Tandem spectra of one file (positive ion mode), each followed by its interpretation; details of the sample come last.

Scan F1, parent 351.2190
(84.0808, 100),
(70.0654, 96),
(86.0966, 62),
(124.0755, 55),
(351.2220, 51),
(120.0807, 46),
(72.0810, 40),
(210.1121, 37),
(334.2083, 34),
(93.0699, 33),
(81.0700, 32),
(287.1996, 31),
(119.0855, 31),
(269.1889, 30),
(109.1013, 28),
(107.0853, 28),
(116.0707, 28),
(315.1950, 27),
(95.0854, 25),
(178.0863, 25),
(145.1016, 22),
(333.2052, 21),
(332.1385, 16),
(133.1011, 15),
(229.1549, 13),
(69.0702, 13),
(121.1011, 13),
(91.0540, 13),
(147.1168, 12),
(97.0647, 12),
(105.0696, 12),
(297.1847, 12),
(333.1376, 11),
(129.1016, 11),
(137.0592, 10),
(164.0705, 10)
Low-mass fragments fit 147.1168 C11H15+, 145.1016 C11H13+, 133.1011 C10H13+, 120.0807 C8H10N+, 119.0855 C9H11+, 116.0707 C5H10NO2+, 109.1013 C8H13+, 107.0853 C8H11+, 105.0696 C8H9+, 95.0854 C7H11+, 93.0699 C7H9+, 91.0540 C7H7+, 86.0966 C5H12N+, 84.0808 C5H10N+, 81.0700 C6H9+, 72.0810 C4H10N+, 70.0654 C4H8N+, 69.0702 C5H9+. Ranked ion formulas (unconfirmed): C19H32N2O2P+ (score 0.13, explains 86%). RT = 161 s

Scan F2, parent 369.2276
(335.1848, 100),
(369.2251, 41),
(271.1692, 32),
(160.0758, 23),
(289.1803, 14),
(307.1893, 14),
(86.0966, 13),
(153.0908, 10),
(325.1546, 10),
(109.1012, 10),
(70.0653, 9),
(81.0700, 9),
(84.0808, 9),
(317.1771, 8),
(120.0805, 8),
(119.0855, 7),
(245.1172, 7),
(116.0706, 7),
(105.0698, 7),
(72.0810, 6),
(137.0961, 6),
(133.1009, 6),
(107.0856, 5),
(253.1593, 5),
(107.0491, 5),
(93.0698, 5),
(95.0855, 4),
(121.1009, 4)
Low-mass fragments fit 133.1009 C10H13+, 120.0805 C8H10N+, 119.0855 C9H11+, 116.0706 C5H10NO2+, 109.1012 C8H13+, 105.0698 C8H9+, 86.0966 C5H12N+, 84.0808 C5H10N+, 81.0700 C6H9+, 72.0810 C4H10N+, 70.0653 C4H8N+. Ranked ion formulas (unconfirmed): C21H29N4O2+ (score 0.32, explains 90%). RT = 163 s

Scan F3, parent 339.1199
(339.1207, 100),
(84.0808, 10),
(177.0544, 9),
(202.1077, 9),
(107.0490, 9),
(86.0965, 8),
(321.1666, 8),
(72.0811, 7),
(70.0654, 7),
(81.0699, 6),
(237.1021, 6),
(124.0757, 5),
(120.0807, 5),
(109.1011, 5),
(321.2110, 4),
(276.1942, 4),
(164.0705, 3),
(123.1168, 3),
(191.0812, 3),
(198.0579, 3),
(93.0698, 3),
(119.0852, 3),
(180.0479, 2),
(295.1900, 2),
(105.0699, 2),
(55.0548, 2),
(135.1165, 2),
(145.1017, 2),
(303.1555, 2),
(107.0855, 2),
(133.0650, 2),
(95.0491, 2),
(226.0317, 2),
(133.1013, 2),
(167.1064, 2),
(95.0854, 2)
Low-mass fragments fit 145.1017 C11H13+, 135.1165 C10H15+, 133.1013 C10H13+, 123.1168 C9H15+, 120.0807 C8H10N+, 119.0852 C9H11+, 109.1011 C8H13+, 107.0855 C8H11+, 105.0699 C8H9+, 95.0854 C7H11+, 93.0698 C7H9+, 86.0965 C5H12N+, 84.0808 C5H10N+, 81.0699 C6H9+, 72.0811 C4H10N+, 70.0654 C4H8N+, 55.0548 C4H7+. RT = 163 s

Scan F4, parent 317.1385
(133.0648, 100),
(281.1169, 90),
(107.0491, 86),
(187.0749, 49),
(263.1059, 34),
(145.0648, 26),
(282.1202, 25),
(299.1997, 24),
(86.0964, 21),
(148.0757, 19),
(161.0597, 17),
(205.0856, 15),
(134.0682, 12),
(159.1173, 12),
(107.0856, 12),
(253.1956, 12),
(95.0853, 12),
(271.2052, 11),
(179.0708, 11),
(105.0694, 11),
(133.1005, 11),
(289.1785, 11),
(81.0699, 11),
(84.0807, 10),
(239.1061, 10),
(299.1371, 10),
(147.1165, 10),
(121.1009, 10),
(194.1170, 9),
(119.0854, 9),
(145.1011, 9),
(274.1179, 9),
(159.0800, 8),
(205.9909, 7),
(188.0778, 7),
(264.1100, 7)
Neutral losses: 2 H2O to 281.1169, 3 H2O to 263.1059. Low-mass fragments fit 159.1173 C12H15+, 147.1165 C11H15+, 145.1011 C11H13+, 133.1005 C10H13+, 119.0854 C9H11+, 107.0856 C8H11+, 105.0694 C8H9+, 95.0853 C7H11+, 86.0964 C5H12N+, 84.0807 C5H10N+, 81.0699 C6H9+. RT = 163 s

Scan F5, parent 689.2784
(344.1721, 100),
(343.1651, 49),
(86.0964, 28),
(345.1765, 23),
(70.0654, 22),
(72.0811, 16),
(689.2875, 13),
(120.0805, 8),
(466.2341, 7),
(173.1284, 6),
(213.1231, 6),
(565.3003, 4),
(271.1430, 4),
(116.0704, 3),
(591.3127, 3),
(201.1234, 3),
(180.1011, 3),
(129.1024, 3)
Tentative composition C34H42N4NaO10+. Another ion of the same compound would help confirm this. Confidence 0.71. RT = 164 s.
Peak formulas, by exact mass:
213.1231 C10H17N2O3+
173.1284 C8H17N2O2+
120.0805 C8H10N+
86.0964 C5H12N+
72.0811 C4H10N+
70.0654 C4H8N+

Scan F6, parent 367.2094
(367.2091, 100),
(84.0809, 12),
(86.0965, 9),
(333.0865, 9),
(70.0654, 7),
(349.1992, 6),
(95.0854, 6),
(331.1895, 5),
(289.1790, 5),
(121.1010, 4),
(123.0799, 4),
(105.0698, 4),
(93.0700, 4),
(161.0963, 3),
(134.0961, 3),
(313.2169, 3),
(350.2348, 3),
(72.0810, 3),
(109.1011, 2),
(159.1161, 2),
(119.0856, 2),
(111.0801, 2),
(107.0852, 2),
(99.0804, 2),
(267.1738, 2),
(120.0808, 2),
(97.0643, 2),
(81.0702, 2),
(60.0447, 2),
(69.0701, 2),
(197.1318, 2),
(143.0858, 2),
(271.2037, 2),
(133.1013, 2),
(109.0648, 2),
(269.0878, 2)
Neutral losses: H2O to 349.1992, 2 H2O to 331.1895. Low-mass fragments fit 159.1161 C12H15+, 143.0858 C11H11+, 134.0961 C9H12N+, 133.1013 C10H13+, 120.0808 C8H10N+, 119.0856 C9H11+, 109.1011 C8H13+, 107.0852 C8H11+, 105.0698 C8H9+, 95.0854 C7H11+, 93.0700 C7H9+, 86.0965 C5H12N+, 84.0809 C5H10N+, 81.0702 C6H9+, 72.0810 C4H10N+, 70.0654 C4H8N+, 69.0701 C5H9+, 60.0447 C2H6NO+. RT = 164 s

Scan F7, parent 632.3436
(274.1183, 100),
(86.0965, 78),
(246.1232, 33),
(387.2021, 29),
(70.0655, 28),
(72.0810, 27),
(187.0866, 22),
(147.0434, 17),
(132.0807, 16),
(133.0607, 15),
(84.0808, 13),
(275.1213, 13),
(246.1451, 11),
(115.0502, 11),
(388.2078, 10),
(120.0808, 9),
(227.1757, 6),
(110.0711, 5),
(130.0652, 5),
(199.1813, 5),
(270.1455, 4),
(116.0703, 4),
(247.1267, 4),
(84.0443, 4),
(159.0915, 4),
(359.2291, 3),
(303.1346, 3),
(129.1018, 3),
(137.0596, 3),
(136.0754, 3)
Low-mass fragments fit 132.0807 C9H10N+, 130.0652 C9H8N+, 120.0808 C8H10N+, 115.0502 C4H7N2O2+, 86.0965 C5H12N+, 84.0808 C5H10N+, 72.0810 C4H10N+, 70.0655 C4H8N+. RT = 164 s

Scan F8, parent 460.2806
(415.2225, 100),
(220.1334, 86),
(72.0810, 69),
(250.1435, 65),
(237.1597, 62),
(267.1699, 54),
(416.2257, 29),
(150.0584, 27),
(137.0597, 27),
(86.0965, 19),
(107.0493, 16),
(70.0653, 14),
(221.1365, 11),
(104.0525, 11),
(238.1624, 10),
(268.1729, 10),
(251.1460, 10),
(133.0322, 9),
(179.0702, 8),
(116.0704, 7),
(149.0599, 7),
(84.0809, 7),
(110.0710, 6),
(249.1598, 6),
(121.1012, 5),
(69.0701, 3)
Neutral losses: C2H7N to 415.2225. Low-mass fragments fit 116.0704 C5H10NO2+, 110.0710 C5H8N3+, 86.0965 C5H12N+, 84.0809 C5H10N+, 72.0810 C4H10N+, 70.0653 C4H8N+. RT = 165 s

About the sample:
Organism: Mus musculus
Instrument: Q Exactive
Preparation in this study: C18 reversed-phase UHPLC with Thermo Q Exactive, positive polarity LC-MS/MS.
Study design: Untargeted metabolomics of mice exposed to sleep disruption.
Method: C18 reversed-phase UHPLC, positive mode, Q Exactive
Treatment: sleep disruption (group not specified)
Strain: C57BL/6N
Study: ONR MouseStudy
